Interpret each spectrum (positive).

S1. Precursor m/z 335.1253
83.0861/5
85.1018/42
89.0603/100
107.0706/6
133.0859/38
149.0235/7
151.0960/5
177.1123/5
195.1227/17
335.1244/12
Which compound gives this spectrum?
Tentatively c1cc(OCC2CO2)ccc1Cc1ccc(OCC2CO2)cc1 or a related isomer (C19H20O4, [M+Na]+). Another ion of the same compound would help confirm this. RT 10.4 min.
Peak formulas, by exact mass: 335.1244 precursor; 149.0235 C8H5O3+; 107.0706 C4H11O3+; 85.1018 C6H13+; 83.0861 C6H11+

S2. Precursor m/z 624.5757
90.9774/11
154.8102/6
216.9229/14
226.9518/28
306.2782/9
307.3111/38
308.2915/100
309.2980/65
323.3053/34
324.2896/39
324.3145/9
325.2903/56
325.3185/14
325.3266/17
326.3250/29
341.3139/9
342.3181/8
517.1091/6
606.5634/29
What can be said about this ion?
Ion formula C38H75N2O4+; adduct and structure open. What was isolated is the M+1 isotope of that ion. RT 10.4 min.

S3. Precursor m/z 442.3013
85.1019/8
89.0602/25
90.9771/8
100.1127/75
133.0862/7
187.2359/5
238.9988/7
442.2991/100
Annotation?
Candidate ion formulas, none certain: C20H44NO9+ (81% of fragment height). Under C20H44NO9+: assigned ions: 133.0862 C6H13O3+, 89.0602 C4H9O2+, 85.1019 C6H13+. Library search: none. RT 10.5 min.

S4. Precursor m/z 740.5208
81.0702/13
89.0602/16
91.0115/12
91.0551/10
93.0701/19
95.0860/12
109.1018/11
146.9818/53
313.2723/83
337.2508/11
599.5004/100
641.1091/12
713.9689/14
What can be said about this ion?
Ion formula C41H75NO8P+; adduct and structure open. RT 10.6 min.

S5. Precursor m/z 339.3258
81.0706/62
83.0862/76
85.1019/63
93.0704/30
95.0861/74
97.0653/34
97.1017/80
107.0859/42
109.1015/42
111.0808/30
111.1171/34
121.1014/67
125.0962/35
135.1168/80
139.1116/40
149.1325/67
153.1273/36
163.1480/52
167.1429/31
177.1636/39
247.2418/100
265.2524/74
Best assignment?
Ion formula C22H43O2+; adduct and structure open. Likely class: Fatty Acyls. RT 10.6 min.
Peak formulas, by exact mass: 177.1636 C13H21+; 167.1429 C11H19O+; 163.1480 C12H19+; 153.1273 C10H17O+; 149.1325 C11H17+; 139.1116 C9H15O+; 135.1168 C10H15+; 125.0962 C8H13O+; 121.1014 C9H13+; 111.1171 C8H15+; 111.0808 C7H11O+; 109.1015 C8H13+; 107.0859 C8H11+; 97.1017 C7H13+; 97.0653 C6H9O+; 95.0861 C7H11+; 93.0704 C7H9+; 85.1019 C6H13+; 83.0862 C6H11+; 81.0706 C6H9+

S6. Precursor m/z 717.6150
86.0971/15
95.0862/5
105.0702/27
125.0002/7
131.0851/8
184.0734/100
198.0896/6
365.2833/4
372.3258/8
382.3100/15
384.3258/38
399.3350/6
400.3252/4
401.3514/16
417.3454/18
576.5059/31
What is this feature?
Small ions: 105.0702 C8H9+, 86.0971 C5H12N+. No confident formula. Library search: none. RT 10.6 min.

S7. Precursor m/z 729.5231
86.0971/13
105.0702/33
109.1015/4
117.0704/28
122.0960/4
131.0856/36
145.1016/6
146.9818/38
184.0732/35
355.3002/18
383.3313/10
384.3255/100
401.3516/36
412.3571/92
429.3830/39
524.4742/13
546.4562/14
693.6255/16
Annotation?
Small ions: 145.1016 C11H13+, 131.0856 C10H11+, 117.0704 C9H9+, 105.0702 C8H9+, 86.0971 C5H12N+. No confident formula. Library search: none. RT 10.7 min.

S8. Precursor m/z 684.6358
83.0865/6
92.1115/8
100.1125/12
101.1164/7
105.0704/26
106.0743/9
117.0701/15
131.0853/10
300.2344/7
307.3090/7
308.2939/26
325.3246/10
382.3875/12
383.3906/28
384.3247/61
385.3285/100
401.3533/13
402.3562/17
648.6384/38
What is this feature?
Small ions: 117.0701 C9H9+, 105.0704 C8H9+, 100.1125 C6H14N+. No confident formula. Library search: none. RT 10.8 min.

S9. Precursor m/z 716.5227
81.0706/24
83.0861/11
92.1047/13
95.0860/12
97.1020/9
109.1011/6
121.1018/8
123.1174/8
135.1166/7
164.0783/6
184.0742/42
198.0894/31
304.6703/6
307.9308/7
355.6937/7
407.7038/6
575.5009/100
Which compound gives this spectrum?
Ion formula C39H75NO8P+; adduct and structure open. Likely class: Glycerophospholipids. RT 10.9 min.
Peak formulas, by exact mass: 198.0894 C6H17NO4P+; 184.0742 C5H15NO4P+; 135.1166 C10H15+; 123.1174 C9H15+; 121.1018 C9H13+; 109.1011 C8H13+; 97.1020 C7H13+; 95.0860 C7H11+; 83.0861 C6H11+; 81.0706 C6H9+

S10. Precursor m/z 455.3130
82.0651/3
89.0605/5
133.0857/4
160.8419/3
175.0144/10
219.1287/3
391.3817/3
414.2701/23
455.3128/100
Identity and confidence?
Small ions: 89.0605 C4H9O2+, 82.0651 C5H8N+. No confident formula. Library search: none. RT 11.4 min.

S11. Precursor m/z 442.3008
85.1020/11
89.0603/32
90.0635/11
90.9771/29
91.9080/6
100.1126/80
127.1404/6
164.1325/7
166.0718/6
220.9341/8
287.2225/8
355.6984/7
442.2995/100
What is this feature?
Small ions: 100.1126 C6H14N+, 89.0603 C4H9O2+, 85.1020 C6H13+. No confident formula. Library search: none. RT 11.4 min.

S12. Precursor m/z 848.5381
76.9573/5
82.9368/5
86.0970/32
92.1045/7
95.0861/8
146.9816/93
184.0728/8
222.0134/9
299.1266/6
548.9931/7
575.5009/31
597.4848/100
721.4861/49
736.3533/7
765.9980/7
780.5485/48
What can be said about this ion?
Small ions: 95.0861 C7H11+, 86.0970 C5H12N+. No confident formula. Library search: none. RT 11.6 min.

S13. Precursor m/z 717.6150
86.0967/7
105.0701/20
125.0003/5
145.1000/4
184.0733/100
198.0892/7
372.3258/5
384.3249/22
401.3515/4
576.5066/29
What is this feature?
Small ions: 105.0701 C8H9+, 86.0967 C5H12N+. No confident formula. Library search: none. RT 11.7 min.

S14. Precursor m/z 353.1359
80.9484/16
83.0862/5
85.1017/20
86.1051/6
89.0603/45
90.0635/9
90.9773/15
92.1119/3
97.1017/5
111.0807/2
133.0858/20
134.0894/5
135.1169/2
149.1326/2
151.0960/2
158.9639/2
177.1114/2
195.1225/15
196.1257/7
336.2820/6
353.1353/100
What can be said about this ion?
Small ions: 149.1326 C11H17+, 97.1017 C7H13+, 89.0603 C4H9O2+, 85.1017 C6H13+, 83.0862 C6H11+. No confident formula. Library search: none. RT 11.8 min.

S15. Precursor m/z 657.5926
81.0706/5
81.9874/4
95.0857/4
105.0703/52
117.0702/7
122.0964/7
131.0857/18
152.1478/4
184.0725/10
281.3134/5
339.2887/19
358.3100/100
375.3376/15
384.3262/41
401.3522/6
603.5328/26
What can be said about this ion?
Best ion formula, uncertain: C42H77N2O3+. RT 11.9 min.

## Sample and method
Organism or sample type: Homo sapiens
MS platform: Exactive (Thermo Scientific)
Sample: treatment: palmitate; strain: HepG2; extract: chloroform/methanol; material: hepatoma cells
Title: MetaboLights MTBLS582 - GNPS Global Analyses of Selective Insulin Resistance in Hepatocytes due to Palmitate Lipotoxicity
Keywords: Homo sapiens
Accession: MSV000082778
